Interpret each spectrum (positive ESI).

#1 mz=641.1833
# high (40-100%)
237.0755 [C12H13O5+], 425.0838 [C20H18NaO9+], 641.1830 [C30H34NaO14+ precursor]
# mid (10-40%)
87.0440 [C4H7O2+], 89.0596 [C4H9O2+], 133.0858 [C6H13O3+], 155.0701 [C8H11O3+], 193.0495 [C10H9O4+], 217.1067 [C10H17O5+], 233.0420 [C10H10NaO5+], 277.0680 [C12H14NaO6+]
# low (0-10%)
55.0545 [C4H7+], 59.0494 [C3H7O+], 73.0284 [C3H5O2+], 73.0648 [C4H9O+], 83.0490 [C5H7O+], 83.0855 [C6H11+], 88.0391, 101.0596 [C5H9O2+], 103.0389 [C4H7O3+], 111.0440 [C6H7O2+], 125.0963 [C8H13O+], 149.0232 [C8H5O3+], 167.0702 [C9H11O3+], 173.0807 [C8H13O4+], 177.1121 [C8H17O4+], 181.0494 [C9H9O4+], 194.0529, 199.0956 [C10H15O4+], 215.1270 [C11H19O4+], 227.1271 [C12H19O4+], 238.0791, 278.0721, 321.0949 [C14H18NaO7+], 426.0870, 469.1094 [C22H22NaO10+]
Result: Tentative composition C30H34NaO14+. (p = 0.58). Retention time: 4.9 min.

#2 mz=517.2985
# high (40-100%)
445.2767 [C19H37N6O6+], 517.2987 [C22H41N6O8+ precursor]
# mid (10-40%)
89.0585
# low (0-10%)
59.0485 [C3H7O+], 87.0429, 99.0428, 125.0960 [C8H13O+], 133.0858 [C6H13O3+], 189.1123 [C9H17O4+], 217.1428 [C11H21O4+], 446.2798
Result: Tentative composition C22H41N6O8+. This spectrum alone may not be enough to confirm it. (p = 0.69). Retention time: 5.0 min.

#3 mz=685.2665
# high (40-100%)
685.2650 [C30H46NaO16+ precursor]
# mid (10-40%)
87.0440 [C4H7O2+], 89.0596 [C4H9O2+], 133.0859 [C6H13O3+], 173.0809 [C8H13O4+], 341.1203 [C14H22NaO8+], 367.1356 [C16H24NaO8+], 513.1938 [C22H34NaO12+], 539.2098 [C24H36NaO12+]
# low (0-10%)
55.0545 [C4H7+], 59.0494 [C3H7O+], 73.0284 [C3H5O2+], 73.0648 [C4H9O+], 80.0542, 83.0855 [C6H11+], 101.0597 [C5H9O2+], 103.0389 [C4H7O3+], 103.0754 [C5H11O2+], 111.0439 [C6H7O2+], 117.0910 [C6H13O2+], 131.0703 [C6H11O3+], 140.0681, 155.0701 [C8H11O3+], 169.0470 [C6H10NaO4+], 177.1120 [C8H17O4+], 191.0698 [C11H11O3+], 195.0627 [C8H12NaO4+], 213.1254 [C13H18NaO+], 215.1278 [C11H19O4+], 217.1071 [C10H17O5+], 227.1278 [C12H19O4+], 342.1226, 345.1537 [C16H25O8+], 403.2287 [C18H36NaO8+], 514.1962, 540.2150
Result: Ion C30H46NaO16+, likely [M+Na]+ of C30H46O16; structure open. Likely class: Carboxylic acids and derivatives. This scan alone may not settle the call. (p = 0.85). Retention time: 5.1 min.
Structure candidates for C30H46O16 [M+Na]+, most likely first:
  15% O=C(O)CCCCC(=O)OCCOC(=O)CCCCC(=O)OCCOC(=O)CCCCC(=O)OCCOC(=O)CCCCC(=O)O (in silico)
  85% not listed

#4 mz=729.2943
# high (40-100%)
89.0596 [C4H9O2+], 729.2891 [C32H50NaO17+ precursor]
# mid (10-40%)
59.0494 [C3H7O+], 87.0441 [C4H7O2+], 133.0859 [C6H13O3+], 155.0701 [C8H11O3+], 173.0807 [C8H13O4+], 341.1204 [C14H22NaO8+], 367.1354 [C16H24NaO8+], 385.1464 [C16H26NaO9+], 411.1621 [C18H28NaO9+], 485.2054, 513.1931 [C22H34NaO12+], 557.2202
# low (0-10%)
55.0544 [C4H7+], 73.0284 [C3H5O2+], 79.0542 [C6H7+], 81.0699 [C6H9+], 83.0855 [C6H11+], 103.0389 [C4H7O3+], 103.0754 [C5H11O2+], 117.0907 [C6H13O2+], 125.0961 [C8H13O+], 131.0702 [C6H11O3+], 140.0685, 169.0471 [C6H10NaO4+], 177.1120 [C8H17O4+], 199.0956 [C10H15O4+], 202.1071, 213.0730 [C8H14NaO5+], 213.1248 [C13H18NaO+], 217.1061 [C10H17O5+], 227.1261 [C10H20NaO4+], 345.1551 [C16H25O8+], 539.2098, 583.2355 [C26H40NaO13+]
Result: Ion C32H50NaO17+, likely [M+Na]+ of C32H50O17; structure open. Likely class: Carboxylic acids and derivatives. This scan alone may not settle the call. (p = 0.87). Retention time: 5.1 min.

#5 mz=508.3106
# high (40-100%)
59.0494 [C3H7O+], 89.0596 [C4H9O2+], 255.1588 [C14H23O4+], 473.2760 [C24H41O9+]
# mid (10-40%)
57.0701 [C4H9+], 69.0700 [C5H9+], 71.0492 [C4H7O+], 73.0283 [C3H5O2+], 81.0699 [C6H9+], 83.0854 [C6H11+], 85.0648 [C5H9O+], 87.0441 [C4H7O2+], 93.0697 [C7H9+], 95.0854 [C7H11+], 97.1013 [C7H13+], 101.0596 [C5H9O2+], 103.0388 [C4H7O3+], 107.0853 [C8H11+], 109.1010 [C8H13+], 125.0961 [C8H13O+], 133.0859 [C6H13O3+], 135.1169 [C10H15+], 153.1271 [C10H17O+], 155.1069 [C9H15O2+], 173.1173 [C9H17O3+], 177.1124 [C8H17O4+], 189.1120 [C9H17O4+], 217.1430 [C11H21O4+], 227.1271 [C12H19O4+], 245.1381 [C12H21O5+], 273.1687 [C14H25O5+], 275.1482 [C13H23O6+], 393.0837, 455.2639 [C24H39O8+]
# low (0-10%)
99.0440 [C5H7O2+], 103.0755 [C5H11O2+]
Result: Tentative composition C24H46NO10+. (p = 0.61). Retention time: 5.1 min.

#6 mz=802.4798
# high (40-100%)
201.1120 [C10H17O4+], 215.1277 [C11H19O4+]
# mid (10-40%)
59.0494 [C3H7O+], 89.0596 [C4H9O2+], 133.0858 [C6H13O3+], 245.1380 [C12H21O5+], 259.1538 [C13H23O5+], 802.4780 [C37H72NO17+ precursor]
# low (0-10%)
73.0284 [C3H5O2+], 83.0855 [C6H11+], 87.0440 [C4H7O2+], 97.1010 [C7H13+], 99.0439 [C5H7O2+], 103.0389 [C4H7O3+], 117.0908 [C6H13O2+], 125.0960 [C8H13O+], 173.0804 [C8H13O4+], 177.1119 [C8H17O4+], 183.1015 [C10H15O3+], 197.1176 [C11H17O3+], 202.1151, 216.1313, 227.1271 [C12H19O4+], 289.1638 [C14H25O6+], 303.1799 [C15H27O6+], 333.1904 [C16H29O7+], 347.2063 [C17H31O7+]
Result: Ion C37H72NO17+, likely [M+NH4]+ of C37H68O17; structure open. Likely class: Carboxylic acids and derivatives. (p = 0.76). Retention time: 5.2 min.
Structure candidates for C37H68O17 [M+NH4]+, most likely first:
  20% O=C(O)CCCCCCCC(=O)OCCOCCOCCOCCOCCOCCOCCOCCOCCOCCOC(=O)CCCCCCC(=O)O (in silico)
  80% not listed

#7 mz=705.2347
# high (40-100%)
361.0891 [C16H18NaO8+], 533.1631, 705.2361 [C32H42NaO16+ precursor]
# mid (10-40%)
59.0494 [C3H7O+], 87.0440 [C4H7O2+], 89.0596 [C4H9O2+], 133.0858 [C6H13O3+], 155.0701 [C8H11O3+], 173.0808 [C8H13O4+], 189.0157 [C8H6NaO4+], 213.0733 [C8H14NaO5+], 367.1360 [C16H24NaO8+], 385.1462 [C16H26NaO9+]
# low (0-10%)
55.0545 [C4H7+], 73.0284 [C3H5O2+], 83.0491 [C5H7O+], 83.0854 [C6H11+], 101.0597 [C5H9O2+], 103.0391 [C4H7O3+], 103.0752 [C5H11O2+], 111.0441 [C6H7O2+], 117.0545 [C5H9O3+], 117.0909 [C6H13O2+], 125.0959 [C8H13O+], 131.0704 [C6H11O3+], 177.1124 [C8H17O4+], 189.1118 [C9H17O4+], 195.0623 [C8H12NaO4+], 217.1068 [C10H17O5+], 227.1265, 341.1219 [C16H21O8+], 345.1537 [C16H25O8+], 362.0931, 387.1044 [C18H20NaO8+], 534.1661, 559.1804
Result: Tentative composition C32H42NaO16+. (p = 0.75). Retention time: 5.2 min.

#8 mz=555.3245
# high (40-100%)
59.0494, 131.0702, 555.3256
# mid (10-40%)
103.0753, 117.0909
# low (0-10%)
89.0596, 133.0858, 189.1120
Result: Formula candidates: C32H47N2O4S+ (score 0.47, explains 94%). By mass alone: 131.0702 C6H11O3+, 117.0909 C6H13O2+, 103.0753 C5H11O2+, 89.0596 C4H9O2+, 59.0494 C3H7O+. Retention time: 5.2 min.

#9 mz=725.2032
# high (40-100%)
173.0808 [C8H13O4+], 553.1317, 725.2051 [C34H38NaO16+ precursor]
# mid (10-40%)
59.0494 [C3H7O+], 89.0596 [C4H9O2+], 133.0858 [C6H13O3+], 155.0701 [C8H11O3+], 233.0418 [C10H10NaO5+], 361.0889 [C16H18NaO8+], 381.0576 [C18H14NaO8+], 405.1151 [C18H22NaO9+]
# low (0-10%)
83.0491 [C5H7O+], 87.0441 [C4H7O2+], 103.0389 [C4H7O3+], 111.0439 [C6H7O2+], 117.0909 [C6H13O2+], 129.0544 [C6H9O3+], 174.0841, 177.1121 [C8H17O4+], 189.0155 [C8H6NaO4+], 193.0494 [C10H9O4+], 213.0732 [C8H14NaO5+], 227.1270 [C12H19O4+], 387.1051 [C18H20NaO8+], 554.1335
Result: Tentative composition C34H38NaO16+. (p = 0.57). Retention time: 5.3 min.

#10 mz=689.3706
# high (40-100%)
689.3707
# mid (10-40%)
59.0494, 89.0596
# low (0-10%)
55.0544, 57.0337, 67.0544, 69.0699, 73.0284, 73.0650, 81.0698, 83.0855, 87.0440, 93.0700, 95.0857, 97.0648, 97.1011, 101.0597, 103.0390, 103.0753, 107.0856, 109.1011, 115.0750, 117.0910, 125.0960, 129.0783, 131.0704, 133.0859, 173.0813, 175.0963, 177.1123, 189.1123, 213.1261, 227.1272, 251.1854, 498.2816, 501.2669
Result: Formula candidates: C38H57O9S+ (score 0.55, explains 100%). If right, neutral C38H56O9S, [M+H]+. Assuming C38H57O9S+: fragment formulas: 501.2669 C29H41O5S+, 251.1854 C12H27O5+, 227.1272 C12H19O4+, 189.1123 C9H17O4+, 175.0963 C8H15O4+, 173.0813 C8H13O4+, 131.0704 C6H11O3+, 125.0960 C8H13O+, 117.0910 C6H13O2+, 115.0750 C6H11O2+, 109.1011 C8H13+, 107.0856 C8H11+, 103.0753 C5H11O2+, 103.0390 C4H7O3+, 101.0597 C5H9O2+, 97.1011 C7H13+, 97.0648 C6H9O+, 95.0857 C7H11+, 93.0700 C7H9+, 87.0440 C4H7O2+, 83.0855 C6H11+, 81.0698 C6H9+, 73.0650 C4H9O+, 73.0284 C3H5O2+, 69.0699 C5H9+, 67.0544 C5H7+, 59.0494 C3H7O+, 57.0337 C3H5O+, 55.0544 C4H7+. Retention time: 5.3 min.

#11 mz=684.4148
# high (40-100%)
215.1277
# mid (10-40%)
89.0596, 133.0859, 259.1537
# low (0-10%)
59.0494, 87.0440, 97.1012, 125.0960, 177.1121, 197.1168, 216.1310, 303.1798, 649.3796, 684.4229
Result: Formula candidates: C32H62NO14+ (score 0.38, explains 95%). By mass alone: 133.0859 C6H13O3+, 125.0960 C8H13O+, 89.0596 C4H9O2+, 87.0440 C4H7O2+, 59.0494 C3H7O+. Retention time: 5.3 min.

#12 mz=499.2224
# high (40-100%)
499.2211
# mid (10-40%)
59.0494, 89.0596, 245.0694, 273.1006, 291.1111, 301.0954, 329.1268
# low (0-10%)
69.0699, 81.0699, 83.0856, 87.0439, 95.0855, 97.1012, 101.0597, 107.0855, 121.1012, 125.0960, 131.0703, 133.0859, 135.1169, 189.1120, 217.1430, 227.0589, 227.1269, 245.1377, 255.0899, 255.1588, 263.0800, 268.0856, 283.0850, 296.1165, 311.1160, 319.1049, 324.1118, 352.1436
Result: Formula candidates: C21H41O9P2+ (score 0.54, explains 100%). If right, neutral C21H40O9P2, [M+H]+. Assuming C21H41O9P2+: assigned ions: 329.1268 C12H27O6P2+, 311.1160 C12H25O5P2+, 301.0954 C10H23O6P2+, 291.1111 C9H25O6P2+, 283.0850 C10H21O5P2+, 273.1006 C9H23O5P2+, 263.0800 C7H21O6P2+, 255.1588 C14H23O4+, 255.0899 C9H21O4P2+, 245.1377 C12H21O5+, 245.0694 C7H19O5P2+, 227.1269 C12H19O4+, 227.0589 C7H17O4P2+, 217.1430 C11H21O4+, 189.1120 C9H17O4+, 135.1169 C10H15+, 133.0859 C6H13O3+, 131.0703 C6H11O3+, 125.0960 C8H13O+, 121.1012 C9H13+, 107.0855 C8H11+, 101.0597 C5H9O2+, 97.1012 C7H13+, 95.0855 C7H11+, 89.0596 C4H9O2+, 87.0439 C4H7O2+, 83.0856 C6H11+, 81.0699 C6H9+, 69.0699 C5H9+, 59.0494 C3H7O+. Retention time: 5.4 min.

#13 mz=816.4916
# high (40-100%)
215.1277 [C11H19O4+]
# mid (10-40%)
89.0596 [C4H9O2+], 259.1537 [C13H23O5+]
# low (0-10%)
97.1011 [C7H13+], 125.0960 [C8H13O+], 133.0858 [C6H13O3+], 197.1169 [C11H17O3+], 216.1309, 303.1800 [C15H27O6+], 347.2067 [C17H31O7+], 816.4987 [C38H74NO17+ precursor]
Result: Tentative composition C38H74NO17+. (p = 0.66). Retention time: 5.4 min.
Structure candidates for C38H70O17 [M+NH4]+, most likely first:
  20% O=C(O)CCCCCCCC(=O)OCCOCCOCCOCCOCCOCCOCCOCCOCCOCCOC(=O)CCCCCCCC(=O)O (in silico)
  80% not listed

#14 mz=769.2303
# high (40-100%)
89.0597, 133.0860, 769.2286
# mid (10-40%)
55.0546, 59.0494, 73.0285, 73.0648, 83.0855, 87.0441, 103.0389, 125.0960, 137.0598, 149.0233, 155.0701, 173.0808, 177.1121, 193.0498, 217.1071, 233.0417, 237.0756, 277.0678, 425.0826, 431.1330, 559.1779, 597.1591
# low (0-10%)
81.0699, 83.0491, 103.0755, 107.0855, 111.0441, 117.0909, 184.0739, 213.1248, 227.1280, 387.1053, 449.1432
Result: By mass alone: 173.0808 C8H13O4+, 155.0701 C8H11O3+, 137.0598 C8H9O2+, 133.0860 C6H13O3+, 125.0960 C8H13O+, 117.0909 C6H13O2+, 111.0441 C6H7O2+, 107.0855 C8H11+, 103.0755 C5H11O2+, 103.0389 C4H7O3+, 89.0597 C4H9O2+, 87.0441 C4H7O2+, 83.0855 C6H11+, 83.0491 C5H7O+, 81.0699 C6H9+, 73.0648 C4H9O+, 73.0285 C3H5O2+, 59.0494 C3H7O+, 55.0546 C4H7+. Retention time: 5.5 min.

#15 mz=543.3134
# high (40-100%)
59.0494 [C3H7O+], 83.0854 [C6H11+], 97.1011 [C7H13+], 125.0960 [C8H13O+], 189.1121 [C9H17O4+], 227.1275 [C12H19O4+], 543.3174 [C28H47O10+ precursor]
# mid (10-40%)
55.0545 [C4H7+], 69.0700 [C5H9+], 81.0698 [C6H9+], 89.0596 [C4H9O2+], 101.0597 [C5H9O2+], 107.0855 [C8H11+], 111.0803 [C7H11O+], 129.0910 [C7H13O2+], 131.0702 [C6H11O3+], 133.0858 [C6H13O3+], 139.0752 [C8H11O2+], 143.1068 [C8H15O2+], 153.0907 [C9H13O2+], 175.0965 [C8H15O4+], 213.1113 [C11H17O4+], 355.2112 [C19H31O6+], 369.2272 [C20H33O6+], 525.3058 [C28H45O9+]
# low (0-10%)
67.0543 [C5H7+], 71.0491 [C4H7O+], 79.0542 [C6H7+], 87.0442 [C4H7O2+], 93.0698 [C7H9+], 95.0855 [C7H11+], 99.0440 [C5H7O2+], 109.1014 [C8H13+], 135.0804 [C9H11O+], 157.0858 [C8H13O3+], 215.1270 [C11H19O4+]
Result: Tentative composition C28H47O10+. This scan alone may not settle the call. (p = 0.63). Retention time: 5.5 min.

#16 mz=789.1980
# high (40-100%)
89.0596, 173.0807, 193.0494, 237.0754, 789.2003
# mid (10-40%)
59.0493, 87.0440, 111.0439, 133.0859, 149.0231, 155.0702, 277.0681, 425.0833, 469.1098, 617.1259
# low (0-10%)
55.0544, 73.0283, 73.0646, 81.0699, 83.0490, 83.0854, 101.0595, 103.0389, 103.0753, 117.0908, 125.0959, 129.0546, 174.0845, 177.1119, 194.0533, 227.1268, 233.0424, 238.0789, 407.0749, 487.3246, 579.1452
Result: By mass alone: 173.0807 C8H13O4+, 155.0702 C8H11O3+, 133.0859 C6H13O3+, 125.0959 C8H13O+, 117.0908 C6H13O2+, 111.0439 C6H7O2+, 103.0753 C5H11O2+, 103.0389 C4H7O3+, 101.0595 C5H9O2+, 89.0596 C4H9O2+, 87.0440 C4H7O2+, 83.0490 C5H7O+, 73.0646 C4H9O+, 73.0283 C3H5O2+, 59.0493 C3H7O+, 55.0544 C4H7+. Retention time: 5.5 min.

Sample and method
Source given for the study: built environment
Instrument: Q Exactive
Method: C18 positive ESI Q Exactive Plus
Extract: 50% ethanol
Material: leather surface swab
Setting: research building
Surface location: couch_Rarmrest
Project: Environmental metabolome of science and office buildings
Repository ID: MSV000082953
